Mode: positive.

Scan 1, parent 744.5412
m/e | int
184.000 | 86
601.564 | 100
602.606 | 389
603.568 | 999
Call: Tentative composition C41H77NO8P+. What was isolated is the M+2 isotope of that ion. Retention 53.7 min.

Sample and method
Organism or sample type: Mus musculus
Acquired on: LTQ Orbitrap Velos
Method: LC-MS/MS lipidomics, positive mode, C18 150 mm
Material: brain cortex
Time: 1 days
Extract: MPLEx chloroform/methanol, lipid phase
Strain: C57BL/6J
Treatment: West Nile virus E218A mutant
Study: Mouse cortex lipidome response to West Nile Virus
